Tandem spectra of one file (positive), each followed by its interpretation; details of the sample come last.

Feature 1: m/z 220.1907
50.9364 5
73.0648 30 C4H9O+
95.0493 5 C6H7O+
95.0854 7 C7H11+
97.0646 8 C6H9O+
111.0801 6 C7H11O+
113.0961 100 C7H13O+
147.1015 18 C7H15O3+ (loss of C4H11N)
189.1120 13
205.1586 25
Call: Best ion formula, uncertain: C11H26NO3+. Confidence 0.86. Eluted at 19.8 min.

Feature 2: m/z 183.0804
81.0700 9
95.0855 14
98.9843 11
105.0335 100 C7H5O+ (loss of C6H6)
107.0854 4
109.1013 10
113.9637 9
121.1014 4
123.0805 10
123.1168 13
127.0155 9
131.9744 12
137.0961 8
137.1324 8
147.1169 7
155.0467 4
155.1067 4
155.1430 5
159.9693 10
165.0913 7
165.1277 8
183.0805 54 C13H11O+ (precursor)
Call: Tentatively Benzophenone, O=C(c1ccccc1)c1ccccc1 or a related isomer (C13H10O, [M+H]+). Confidence 0.50. Eluted at 19.8 min.
Chance of each structure for C13H10O [M+H]+: Benzophenone, O=C(c1ccccc1)c1ccccc1 (34%); none of these (66%)

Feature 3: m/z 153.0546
65.0387 10 C5H5+ (loss of C3H4O3)
67.0544 6 C5H7+ (loss of C3H2O3)
69.0700 11 C5H9+ (loss of C3O3)
79.0543 7 C6H7+ (loss of C2H2O3)
81.0700 6 C6H9+ (loss of C2O3)
83.0492 7 C5H7O+ (loss of C3H2O2)
93.0336 15 C6H5O+ (loss of C2H4O2)
93.0700 27
95.0491 9 C6H7O+ (loss of C2H2O2)
95.0856 14
97.0285 11 C5H5O2+ (loss of C3H4O)
97.0649 25 C6H9O+ (loss of C2O2)
107.0856 33
109.1012 31
111.0441 100 C6H7O2+ (loss of C2H2O)
111.0804 14
121.0283 20 C7H5O2+ (loss of CH4O)
125.0598 91 C7H9O2+ (loss of CO)
125.0961 14
135.0805 16
135.1168 38
153.0547 84 C8H9O3+ (precursor)
Call: C8H9O3+; most likely C8H8O3 as [M+H]+. No structure assigned. Confidence 0.75. Eluted at 19.8 min.

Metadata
Run type: blank
Method: laboratory 24
Project: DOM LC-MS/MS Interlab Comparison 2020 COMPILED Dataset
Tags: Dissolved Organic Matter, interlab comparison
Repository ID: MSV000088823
